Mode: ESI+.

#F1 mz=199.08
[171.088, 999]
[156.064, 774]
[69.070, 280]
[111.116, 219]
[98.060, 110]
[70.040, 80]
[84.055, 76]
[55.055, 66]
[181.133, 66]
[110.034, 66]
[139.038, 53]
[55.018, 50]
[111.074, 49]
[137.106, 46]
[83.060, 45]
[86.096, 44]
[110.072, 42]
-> Small ions: 111.116 C8H15+, 84.055 C3H6N3+, 70.040 C2H4N3+, 69.070 C5H9+, 55.055 C4H7+, 55.018 C3H3O+. Formula: undetermined. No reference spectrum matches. RT 9.1 min.

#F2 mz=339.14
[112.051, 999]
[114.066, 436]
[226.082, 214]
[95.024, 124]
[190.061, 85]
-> Small ions: 114.066 C4H8N3O+, 112.051 C4H6N3O+, 95.024 C4H3N2O+. Formula: undetermined. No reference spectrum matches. RT 9.1 min.

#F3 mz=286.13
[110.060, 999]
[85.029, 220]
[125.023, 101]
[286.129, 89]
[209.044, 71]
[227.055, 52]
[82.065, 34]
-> Small ions: 110.060 C6H8NO+, 85.029 C4H5O2+. Formula: undetermined. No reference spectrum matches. RT 9.1 min.

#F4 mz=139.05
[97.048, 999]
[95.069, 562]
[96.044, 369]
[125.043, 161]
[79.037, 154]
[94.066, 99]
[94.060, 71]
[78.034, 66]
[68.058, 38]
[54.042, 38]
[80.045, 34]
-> Small ions: 96.044 C5H6NO+, 78.034 C5H4N+. Formula: undetermined. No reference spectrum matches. RT 9.1 min.

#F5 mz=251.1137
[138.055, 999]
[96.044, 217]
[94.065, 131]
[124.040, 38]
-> Small ions: 96.044 C5H6NO+, 94.065 C6H8N+. Formula: undetermined. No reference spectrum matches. RT 9.1 min.

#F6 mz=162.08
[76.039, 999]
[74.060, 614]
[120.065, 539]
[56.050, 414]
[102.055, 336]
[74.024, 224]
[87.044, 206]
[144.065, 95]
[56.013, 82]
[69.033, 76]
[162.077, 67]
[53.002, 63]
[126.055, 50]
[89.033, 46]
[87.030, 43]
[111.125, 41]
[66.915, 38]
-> Small ions: 56.050 C3H6N+. Formula: undetermined. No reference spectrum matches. RT 9.1 min.

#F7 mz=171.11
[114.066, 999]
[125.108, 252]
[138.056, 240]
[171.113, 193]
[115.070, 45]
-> Small ions: 114.066 C4H8N3O+. Formula: undetermined. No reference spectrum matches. RT 9.1 min.

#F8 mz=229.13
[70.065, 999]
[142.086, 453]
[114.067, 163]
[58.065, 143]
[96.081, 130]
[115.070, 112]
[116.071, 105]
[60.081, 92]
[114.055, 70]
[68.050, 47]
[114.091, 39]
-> Small ions: 142.086 C7H12NO2+, 114.067 C4H8N3O+, 114.055 C5H8NO2+, 96.081 C6H10N+, 70.065 C4H8N+, 60.081 C3H10N+, 58.065 C3H8N+. Formula: undetermined. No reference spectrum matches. RT 9.1 min.

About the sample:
Organism or sample type: Homo sapiens
Mass spectrometer: Q Exactive
This injection: extract: chloroform/methanol/water (1:3:1); method: pHILIC, Q Exactive, positive mode MS/MS; smoking: Smoker; clinical group: resistant hypertension patients; material: urine
Project: Urine LC-MS/MS data used for Antihypertensive Drug Screening Validation Study
